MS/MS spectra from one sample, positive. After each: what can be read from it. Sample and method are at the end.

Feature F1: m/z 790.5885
**strong [> 20 %]** 89.0602 [C4H9O2+], 133.0860 [C6H13O3+]
**medium [5–20 %]** 85.1017 [C6H13+], 87.0446 [C4H7O2+], 117.0912 [C6H13O2+], 177.1120 [C8H17O4+]
**weak [≤ 5 %]** 83.0861, 90.0635, 97.1016, 99.1172, 107.0705, 111.1171, 113.1325, 131.0704, 134.0894, 161.1170, 175.0965, 183.2104, 221.1380, 271.2632, 315.2896, 447.3465, 693.4745, 773.5612, 790.5901 [C39H84NO14+ precursor]
Likely formula C39H80O14 ([M+NH4]+, ion C39H84NO14+). Confidence 0.84. Retention 335 s.
Structure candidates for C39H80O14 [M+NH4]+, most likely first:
  CCCCCCCCCCCCCOCCOCCOCCOCCOCCOCCOCCOCCOCCOCCOCCOCCOCCO 0.45
  CC(C)CCCCCCCCCCOCCOCCOCCOCCOCCOCCOCCOCCOCCOCCOCCOCCOCCO 0.05
  something else 0.50

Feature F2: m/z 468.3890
**strong [> 20 %]** 89.0602, 133.0860, 256.2348
**medium [5–20 %]** 81.0704 [C6H9+], 85.1017 [C6H13+], 87.0445 [C4H7O2+], 90.0635, 93.0704 [C7H9+], 95.0860 [C7H11+], 97.1016 [C7H13+], 109.1016 [C8H13+], 177.1121, 180.9894, 255.2316 [C16H31O2+], 257.2438, 283.1748 [C12H27O7+], 451.3631 [C24H51O7+], 452.3685
**weak [≤ 5 %]** 83.0861 [C6H11+], 97.0661, 99.1181, 107.0859 [C8H11+], 109.0663, 111.0807, 111.1170, 117.0925, 119.0869, 121.1012 [C9H13+], 123.1171, 125.0977, 134.0910, 135.1186, 239.1482 [C10H23O6+], 284.1836, 301.2735, 415.3221
Likely formula C24H50O7 ([M+NH4]+, ion C24H54NO7+). A better scan would help confirm this. Confidence 0.91. Retention 340 s.
Structure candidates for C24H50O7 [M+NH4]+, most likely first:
  CCCCCCCCCCOCC(C)OCC(C)OCCOCCOCCOCCO (in silico) 0.13
  something else 0.87

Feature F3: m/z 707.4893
**strong [> 20 %]** 707.4883 [C35H72NaO12+ precursor]
**weak [≤ 5 %]** 81.0703 [C6H9+], 85.1025, 87.0445 [C4H7O2+], 89.0602 [C4H9O2+], 95.0859 [C7H11+], 97.1017 [C7H13+], 107.0860 [C8H11+], 109.1013 [C8H13+], 117.0911 [C6H13O2+], 133.0859 [C6H13O3+], 227.1308, 587.4130, 588.4148
Best ion formula, uncertain: C35H72NaO12+. This ion alone may not settle the call. Confidence 0.67. Retention 331 s.

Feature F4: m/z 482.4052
**strong [> 20 %]** 89.0602, 133.0860, 283.1748 [C12H27O7+]
**medium [5–20 %]** 85.1017 [C6H13+], 90.0635, 177.1121, 465.3783 [C25H53O7+], 466.3818
**weak [≤ 5 %]** 87.0447, 97.1015, 99.1173, 111.1173, 117.0910, 134.0893, 183.2109, 195.1226, 239.1487, 271.2626, 284.1785, 315.2891
Likely formula C25H52O7 ([M+NH4]+, ion C25H56NO7+). Confidence 0.86. Retention 341 s.
Structure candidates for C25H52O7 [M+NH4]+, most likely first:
  CCCCCCCCCCCCCOCCOCCOCCOCCOCCOCCO 0.27
  CCCCCCCCCCCC(C)OCCOCCOCCOCCOCCOCCO (in silico) 0.08
  something else 0.65

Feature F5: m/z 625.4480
**strong [> 20 %]** 81.0705 [C6H9+], 83.0861 [C6H11+], 93.0704 [C7H9+], 95.0860 [C7H11+], 105.0703 [C8H9+], 107.0860 [C8H11+], 109.1015 [C8H13+], 119.0858 [C9H11+], 121.0650 [C8H9O+], 121.1014 [C9H13+], 123.1170 [C9H15+], 133.1012 [C10H13+], 135.0822, 135.1170 [C10H15+], 137.1325 [C10H17+], 145.1031, 155.1430 [C10H19O+], 173.0964 [C12H13O+], 175.1119 [C12H15O+], 180.9896, 199.1512, 215.1431 [C15H19O+], 229.1586 [C16H21O+], 235.0001, 241.1586 [C17H21O+], 253.1949 [C19H25+], 262.9951, 419.3304 [C30H43O+], 435.3261 [C30H43O2+], 437.3416 [C30H45O2+], 607.4359 [C39H59O5+], 608.4379, 625.4495 [C39H61O6+ precursor]
**medium [5–20 %]** 127.1134, 263.9985, 281.1903 [C20H25O+]
Best ion formula, uncertain: C39H61O6+. A better scan would help confirm this. Confidence 0.85. Retention 342 s.

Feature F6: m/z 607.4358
**strong [> 20 %]** 89.0603, 95.0860 [C7H11+], 109.1015 [C8H13+], 307.2633 [C20H35O2+], 589.4253 [C39H57O4+], 607.4359 [C39H59O5+ precursor]
**medium [5–20 %]** 81.0705 [C6H9+], 83.0861 [C6H11+], 87.0447 [C4H7O2+], 93.0703 [C7H9+], 105.0702 [C8H9+], 107.0859 [C8H11+], 119.0857 [C9H11+], 121.1014 [C9H13+], 123.1170 [C9H15+], 133.0860, 133.1011 [C10H13+], 135.0804 [C9H11O+], 135.1168 [C10H15+], 137.1324 [C10H17+], 145.1012 [C11H13+], 147.1170 [C11H15+], 171.1377 [C10H19O2+], 173.0963 [C12H13O+], 175.1477 [C13H19+], 189.1642 [C14H21+], 203.1796 [C15H23+], 215.1435 [C15H19O+], 227.2039, 229.1589 [C16H21O+], 241.1622, 283.2629 [C18H35O2+], 308.2667, 417.3139 [C30H41O+], 435.3240 [C30H43O2+], 590.4276
Best ion formula, uncertain: C39H59O5+. This ion alone may not settle the call. Confidence 0.55. Retention 343 s.

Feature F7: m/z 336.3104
**strong [> 20 %]** 89.0602, 133.0860, 151.0965 [C6H15O4+], 319.2840 [C18H39O4+]
**medium [5–20 %]** 76.0763, 85.1017 [C6H13+], 90.0635, 107.0706 [C4H11O3+], 152.0998, 320.2888
**weak [≤ 5 %]** 97.1017, 99.1173, 134.0892, 257.2471
Likely Triethylene Glycol Monododecyl Ether, CCCCCCCCCCCCOCCOCCOCCO or a close isomer (C18H38O4, [M+NH4]+). Confidence 0.72. Retention 333 s.
Structure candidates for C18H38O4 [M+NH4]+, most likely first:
  Triethylene Glycol Monododecyl Ether, CCCCCCCCCCCCOCCOCCOCCO 0.72
  2-[2-[2-(10-methylundecoxy)ethoxy]ethoxy]ethanol, CC(C)CCCCCCCCCOCCOCCOCCO 0.06
  2-[2-[2-(3-methylundecoxy)ethoxy]ethoxy]ethanol, CCCCCCCCC(C)CCOCCOCCOCCO 0.05
  2-[2-[2-(9-methylundecoxy)ethoxy]ethoxy]ethanol, CCC(C)CCCCCCCCOCCOCCOCCO 0.04
  2-[2-[2-(5-methylundecoxy)ethoxy]ethoxy]ethanol, CCCCCCC(C)CCCCOCCOCCOCCO 0.03
  something else 0.10

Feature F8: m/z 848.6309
**strong [> 20 %]** 89.0602 [C4H9O2+], 133.0860 [C6H13O3+]
**medium [5–20 %]** 85.1017 [C6H13+], 87.0446 [C4H7O2+], 117.0912 [C6H13O2+], 177.1121 [C8H17O4+]
**weak [≤ 5 %]** 83.0861, 90.0636, 97.1016 [C7H13+], 99.1171, 107.0706, 111.1170, 131.0703 [C6H11O3+], 134.0893, 161.1170, 175.0961, 221.1380, 285.2782 [C18H37O2+], 329.3045, 447.3458, 848.6339 [C42H90NO15+ precursor]
Likely formula C42H86O15 ([M+NH4]+, ion C42H90NO15+). Confidence 0.78. Retention 343 s.
Structure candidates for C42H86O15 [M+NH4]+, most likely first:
  CCCCCCCCCCCCCCOCCOCCOCCOCCOCCOCCOCCOCCOCCOCCOCCOCCOCCOCCO 0.47
  something else 0.53

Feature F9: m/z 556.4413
**strong [> 20 %]** 89.0602 [C4H9O2+], 133.0860 [C6H13O3+]
**medium [5–20 %]** 85.1017 [C6H13+], 117.0912 [C6H13O2+], 177.1121 [C8H17O4+], 257.2471 [C16H33O2+], 539.4151 [C28H59O9+]
**weak [≤ 5 %]** 83.0861, 87.0446, 90.0635, 97.1016 [C7H13+], 99.1172, 111.1172, 113.1326, 134.0893, 169.1950, 221.1383, 301.2736 [C18H37O3+], 371.2272 [C16H35O9+], 540.4172, 556.4401 [C28H62NO9+ precursor]
[M+NH4]+ of C28H58O9; a weak lead is Octaethylene glycol monododecyl ether, CCCCCCCCCCCCOCCOCCOCCOCCOCCOCCOCCOCCO or something close to it. Confidence 0.58. Retention 332 s.
Structure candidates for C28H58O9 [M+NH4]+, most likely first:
  Octaethylene glycol monododecyl ether, CCCCCCCCCCCCOCCOCCOCCOCCOCCOCCOCCOCCO 0.58
  something else 0.42

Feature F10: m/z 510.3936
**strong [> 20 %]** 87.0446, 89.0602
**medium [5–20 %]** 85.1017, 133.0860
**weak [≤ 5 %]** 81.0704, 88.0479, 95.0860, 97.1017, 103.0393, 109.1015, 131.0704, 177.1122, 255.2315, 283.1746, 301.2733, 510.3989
By mass alone: 133.0860 C6H13O3+, 89.0602 C4H9O2+, 87.0446 C4H7O2+, 85.1017 C6H13+. Ranked ion formulas (unconfirmed): C26H57NO6P+, score 0.08. Retention 344 s.

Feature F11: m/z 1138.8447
**strong [> 20 %]** 115.0757 [C6H11O2+], 117.0913 [C6H13O2+], 175.1329 [C9H19O3+]
**medium [5–20 %]** 81.0705 [C6H9+], 87.0446 [C4H7O2+], 89.0610, 95.0174, 97.0652 [C6H9O+], 99.0809 [C6H11O+], 101.0965 [C6H13O+], 118.0960, 157.1224 [C9H17O2+], 159.1384 [C9H19O2+], 233.1747 [C12H25O4+], 447.3465 [C28H47O4+]
**weak [≤ 5 %]** 133.0876, 147.0491, 176.1389, 291.2209
[M+NH4]+ of C57H116O20; best candidate, uncertain: CC(O)COC(C)COC(C)COC(C)COC(C)COC(C)COC(C)COC(C)COC(C)COC(C)COC(C)COC(C)COC(C)COC(C)COC(C)COC(C)COC(C)COC(C)COC(C)CO. Confidence 0.62. Retention 344 s.
Structure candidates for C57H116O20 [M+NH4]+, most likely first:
  CC(O)COC(C)COC(C)COC(C)COC(C)COC(C)COC(C)COC(C)COC(C)COC(C)COC(C)COC(C)COC(C)COC(C)COC(C)COC(C)COC(C)COC(C)COC(C)CO 0.62
  something else 0.38

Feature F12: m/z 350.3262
**strong [> 20 %]** 85.1017 [C6H13+], 89.0602, 133.0860, 151.0964 [C6H15O4+]
**medium [5–20 %]** 107.0706 [C4H11O3+], 152.0998, 333.2999 [C19H41O4+]
**weak [≤ 5 %]** 81.0705, 86.1050, 90.0635, 95.0860, 99.1172, 109.1014, 334.3031, 335.2943
[M+NH4]+ of C19H40O4; a weak lead is 2-[2-(2-tridecoxyethoxy)ethoxy]ethanol, CCCCCCCCCCCCCOCCOCCOCCO or something close to it. Likely class: Organooxygen compounds. Confidence 0.56. Retention 337 s.
Structure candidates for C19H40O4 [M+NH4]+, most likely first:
  2-[2-(2-tridecoxyethoxy)ethoxy]ethanol, CCCCCCCCCCCCCOCCOCCOCCO 0.56
  2-[2-[2-(11-methyldodecoxy)ethoxy]ethoxy]ethanol, CC(C)CCCCCCCCCCOCCOCCOCCO 0.07
  something else 0.37

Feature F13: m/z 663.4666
**strong [> 20 %]** 663.4643 [C33H68NaO11+ precursor]
**weak [≤ 5 %]** 89.0602 [C4H9O2+], 95.0860 [C7H11+], 107.0858 [C8H11+], 109.1015 [C8H13+], 125.0962 [C8H13O+], 133.0860 [C6H13O3+], 223.1361, 543.3868 [C28H56NaO8+]
[M+Na]+ of C33H68O11; a weak lead is C13-Alcohol-10-ethoxylate, CCCCCCCCCCCCCOCCOCCOCCOCCOCCOCCOCCOCCOCCOCCO or something close to it. Likely class: Organooxygen compounds. This ion alone may not settle the call. Confidence 0.51. Retention 332 s.

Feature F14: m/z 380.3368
**strong [> 20 %]** 89.0603, 133.0860, 195.1227 [C8H19O5+], 363.3102 [C20H43O5+]
**medium [5–20 %]** 85.1018 [C6H13+], 90.0635, 107.0706 [C4H11O3+], 151.0965 [C6H15O4+], 177.1122, 364.3140
**weak [≤ 5 %]** 81.0705, 83.0862, 95.0860, 97.1016, 99.1172, 111.1171, 134.0893, 196.1260, 257.2472
Likely 3,6,9,12-Tetraoxatetracosan-1-ol, CCCCCCCCCCCCOCCOCCOCCOCCO or a close isomer (C20H42O5, [M+NH4]+). Confidence 0.82. Retention 338 s.
Structure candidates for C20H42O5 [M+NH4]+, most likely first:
  3,6,9,12-Tetraoxatetracosan-1-ol, CCCCCCCCCCCCOCCOCCOCCOCCO 0.82
  2-[2-[2-[2-(3-methylundecoxy)ethoxy]ethoxy]ethoxy]ethanol, CCCCCCCCC(C)CCOCCOCCOCCOCCO 0.06
  something else 0.12

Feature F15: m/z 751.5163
**strong [> 20 %]** 751.5153 [C37H76NaO13+ precursor]
**weak [≤ 5 %]** 85.1017 [C6H13+], 87.0446 [C4H7O2+], 89.0602 [C4H9O2+], 133.0860 [C6H13O3+], 177.1146, 283.2634 [C18H35O2+], 631.4398, 632.4392
Likely formula C37H76O13 ([M+Na]+, ion C37H76NaO13+). This ion alone may not settle the call. Confidence 0.72. Retention 332 s.

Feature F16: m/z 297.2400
**strong [> 20 %]** 297.2397 [C16H34NaO3+ precursor]
**medium [5–20 %]** 81.0705 [C6H9+], 83.0861 [C6H11+], 95.0860 [C7H11+], 97.1016 [C7H13+], 109.1014 [C8H13+]
**weak [≤ 5 %]** 79.0548 [C6H7+], 85.1017 [C6H13+], 93.0704 [C7H9+], 97.0652 [C6H9O+], 107.0858 [C8H11+], 111.0808 [C7H11O+], 111.1171 [C8H15+], 119.0857, 121.1013 [C9H13+], 123.1169 [C9H15+], 125.0962 [C8H13O+], 125.1325 [C9H17+], 133.1011, 135.1170 [C10H15+], 137.1325 [C10H17+], 139.1117 [C9H15O+], 147.1167, 149.1325 [C11H17+], 151.1117, 151.1482 [C11H19+], 155.1430 [C10H19O+], 161.1323, 163.1480 [C12H19+], 165.1274, 167.1429, 175.1479, 179.1429, 245.2261, 263.2368, 279.2362
Best ion formula, uncertain: C16H34NaO3+. This ion alone may not settle the call. Confidence 0.72. Retention 334 s.

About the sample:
Listed for the study as a whole: Homo sapiens, environmental samples
Acquired on: Orbitrap (Q-Exactive)
Preparation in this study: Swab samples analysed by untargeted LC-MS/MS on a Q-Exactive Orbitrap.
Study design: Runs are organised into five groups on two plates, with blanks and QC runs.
Material: swab
Accession: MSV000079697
